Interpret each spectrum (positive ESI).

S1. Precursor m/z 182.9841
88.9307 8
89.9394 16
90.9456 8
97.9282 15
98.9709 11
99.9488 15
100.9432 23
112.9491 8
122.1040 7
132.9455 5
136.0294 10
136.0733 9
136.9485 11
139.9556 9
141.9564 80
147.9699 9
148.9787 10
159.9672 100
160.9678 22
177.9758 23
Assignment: Likely inorganic or metal-containing ion. A better scan would help confirm this. Confidence 0.78. Elutes at 23 s.

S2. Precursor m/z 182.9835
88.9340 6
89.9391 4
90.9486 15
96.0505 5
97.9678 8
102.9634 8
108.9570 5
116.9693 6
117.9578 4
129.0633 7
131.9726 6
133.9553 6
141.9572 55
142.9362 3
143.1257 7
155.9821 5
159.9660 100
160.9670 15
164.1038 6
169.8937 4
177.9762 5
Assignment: Likely inorganic or metal-containing ion. Confidence 0.80. Elutes at 38 s.

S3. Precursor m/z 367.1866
115.0523 2 C9H7+
117.9322 4
132.0793 2 C9H10N+
160.0203 3
160.0728 6
202.9718 2
205.1288 3
206.9952 4
226.0273 2
228.8838 3
230.9628 2
243.0939 3
260.1604 3
322.1261 20 C16H20NO6+ (loss of C2H7N)
323.1181 2
332.9575 4
335.0625 2
337.8971 2
347.9662 3
361.8862 2
365.0992 2
365.1201 4
367.1853 100 precursor
Assignment: Likely formula C18H26N2O6 ([M+H]+, ion C18H27N2O6+). A better scan would help confirm this. Confidence 0.93. Elutes at 41 s.
Chance of each structure for C18H26N2O6 [M+H]+: CN(C)CCc1c[nH]c2ccc(OC3OC(CO)C(O)C(O)C3O)cc12 0.48; CN(C)CCc1c[nH]c2cc(OC3OC(CO)C(O)C(O)C3O)ccc12 0.17; something else 0.35

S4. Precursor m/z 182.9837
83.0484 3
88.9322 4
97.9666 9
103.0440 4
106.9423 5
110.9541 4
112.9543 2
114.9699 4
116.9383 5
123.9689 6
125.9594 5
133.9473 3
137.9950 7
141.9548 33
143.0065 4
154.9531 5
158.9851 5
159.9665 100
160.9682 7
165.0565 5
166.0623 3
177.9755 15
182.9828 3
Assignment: Likely inorganic or metal-containing ion. Confidence 0.80. Elutes at 54 s.

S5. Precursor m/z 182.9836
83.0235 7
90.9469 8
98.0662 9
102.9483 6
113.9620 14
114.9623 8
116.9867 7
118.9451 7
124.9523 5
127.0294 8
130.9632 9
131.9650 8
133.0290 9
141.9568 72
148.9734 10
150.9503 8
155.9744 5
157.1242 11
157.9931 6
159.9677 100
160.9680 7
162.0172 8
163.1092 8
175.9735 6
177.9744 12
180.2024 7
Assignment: Likely inorganic or metal-containing ion. Confidence 0.80. Elutes at 55 s.

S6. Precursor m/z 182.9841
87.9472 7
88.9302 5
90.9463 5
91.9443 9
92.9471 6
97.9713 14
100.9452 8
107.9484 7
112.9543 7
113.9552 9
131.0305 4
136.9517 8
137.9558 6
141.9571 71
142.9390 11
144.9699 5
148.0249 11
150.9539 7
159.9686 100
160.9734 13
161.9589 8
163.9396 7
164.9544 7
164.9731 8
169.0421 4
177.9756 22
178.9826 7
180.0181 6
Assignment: Likely inorganic or metal-containing ion. Confidence 0.80. Elutes at 55 s.

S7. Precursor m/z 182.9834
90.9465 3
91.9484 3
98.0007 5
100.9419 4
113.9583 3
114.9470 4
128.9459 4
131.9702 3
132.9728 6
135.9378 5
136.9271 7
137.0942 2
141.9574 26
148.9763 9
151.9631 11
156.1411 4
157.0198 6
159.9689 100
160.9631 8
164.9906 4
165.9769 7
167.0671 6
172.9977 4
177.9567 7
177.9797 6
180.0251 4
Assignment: Likely inorganic or metal-containing ion. A better scan would help confirm this. Confidence 0.78. Elutes at 56 s.

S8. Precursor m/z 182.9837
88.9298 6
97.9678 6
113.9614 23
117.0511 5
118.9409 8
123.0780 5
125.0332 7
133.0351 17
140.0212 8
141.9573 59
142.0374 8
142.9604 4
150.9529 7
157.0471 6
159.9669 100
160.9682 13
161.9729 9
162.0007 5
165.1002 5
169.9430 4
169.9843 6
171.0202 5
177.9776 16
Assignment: Likely inorganic or metal-containing ion. Confidence 0.80. Elutes at 62 s.

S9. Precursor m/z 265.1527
89.1061 3
117.0358 2
132.9560 2
136.0553 2
138.0679 2
145.0274 20 C9H5O2+ (loss of C5H16N2O)
146.0381 2
149.0570 2
172.9910 3
177.0532 84 C10H9O3+ (loss of C4H12N2)
177.9666 3
178.0569 13
179.0607 2
200.9848 2
201.9778 2
205.0394 1
212.9656 2
218.9478 2
231.0865 2
237.9457 4
242.1836 2
248.1347 6
265.1526 100 precursor
Assignment: Tentatively Feruloylputrescine, COc1cc(C=CC(=O)NCCCCN)ccc1O or a related isomer (C14H20N2O3, [M+H]+). A better scan would help confirm this. Confidence 0.54. Elutes at 80 s.
Chance of each structure for C14H20N2O3 [M+H]+: Feruloylputrescine, COc1cc(C=CC(=O)NCCCCN)ccc1O 0.34; COc1ccc(C=CC(=O)NCCCCN)cc1O 0.05; something else 0.61

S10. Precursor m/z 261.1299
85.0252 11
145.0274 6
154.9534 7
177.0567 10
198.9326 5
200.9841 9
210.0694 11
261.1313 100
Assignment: Best ion formula, uncertain: C10H22NaO6+. This ion alone may not settle the call. Elutes at 82 s.

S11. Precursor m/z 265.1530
89.1098 8
102.9443 3
105.0318 9 C7H5O+ (loss of C7H16N2O2)
123.0405 5
134.0275 7
144.9915 5
145.0278 4 C9H5O2+ (loss of C5H16N2O)
149.0543 6
165.0302 6 C7H5N2O3+ (loss of C7H16)
174.0109 6
177.0528 90 C10H9O3+ (loss of C4H12N2)
178.0567 14
179.0592 4
194.0559 5
219.0466 4
234.9471 7
237.7956 3
248.1265 9 C14H18NO3+ (loss of NH3)
248.9809 4
249.2156 5
263.0010 3
265.1561 100 precursor
Assignment: Tentatively Feruloylputrescine, COc1cc(C=CC(=O)NCCCCN)ccc1O or a related isomer (C14H20N2O3, [M+H]+). A better scan would help confirm this. Confidence 0.69. Elutes at 83 s.
Chance of each structure for C14H20N2O3 [M+H]+: Feruloylputrescine, COc1cc(C=CC(=O)NCCCCN)ccc1O 0.35; COc1ccc(C=CC(=O)NCCCCN)cc1O 0.17; something else 0.48

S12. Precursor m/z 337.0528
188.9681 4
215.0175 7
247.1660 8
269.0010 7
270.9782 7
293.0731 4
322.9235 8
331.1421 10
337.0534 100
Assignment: Composition C13H14NaO9+; not identified further. This ion alone may not settle the call. Elutes at 83 s.

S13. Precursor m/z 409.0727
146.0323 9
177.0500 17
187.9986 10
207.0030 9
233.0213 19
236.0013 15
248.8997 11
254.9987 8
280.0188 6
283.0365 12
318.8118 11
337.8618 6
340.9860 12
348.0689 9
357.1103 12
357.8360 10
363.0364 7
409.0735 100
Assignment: Best ion formula, uncertain: C16H18NaO11+. A better scan would help confirm this. Elutes at 88 s.

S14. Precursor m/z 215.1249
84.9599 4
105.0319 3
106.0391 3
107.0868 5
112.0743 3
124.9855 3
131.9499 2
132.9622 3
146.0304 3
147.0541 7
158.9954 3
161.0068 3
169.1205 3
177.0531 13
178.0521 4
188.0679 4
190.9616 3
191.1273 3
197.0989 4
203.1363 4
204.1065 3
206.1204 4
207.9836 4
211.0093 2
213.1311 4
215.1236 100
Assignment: Composition C9H20NaO4+; not identified further. This ion alone may not settle the call. Elutes at 102 s.

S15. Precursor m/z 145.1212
109.1017 41 C8H13+ (loss of 2 H2O)
122.0188 9
125.9824 4
127.1097 100 C8H15O+ (loss of H2O)
128.1132 6
128.9476 6
145.1205 47 precursor
Assignment: Likely formula C8H16O2 ([M+H]+, ion C8H17O2+). A better scan would help confirm this. Confidence 0.87. Elutes at 121 s.

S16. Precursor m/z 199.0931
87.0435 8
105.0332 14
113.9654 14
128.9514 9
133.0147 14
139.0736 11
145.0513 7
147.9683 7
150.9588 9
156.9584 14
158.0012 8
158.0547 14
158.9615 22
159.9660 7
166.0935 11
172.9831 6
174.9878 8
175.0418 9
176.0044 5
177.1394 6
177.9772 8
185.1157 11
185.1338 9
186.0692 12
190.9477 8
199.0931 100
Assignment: Composition C8H16NaO4+; not identified further. This ion alone may not settle the call. Elutes at 126 s.

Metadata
Sample origin: Citrus sinensis
Acquired on: maXis 4G
Study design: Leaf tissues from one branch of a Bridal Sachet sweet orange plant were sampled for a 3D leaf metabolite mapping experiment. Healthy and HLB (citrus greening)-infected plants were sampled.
Sample metadata: material: leaf; extract: ethanol (100%)
Title: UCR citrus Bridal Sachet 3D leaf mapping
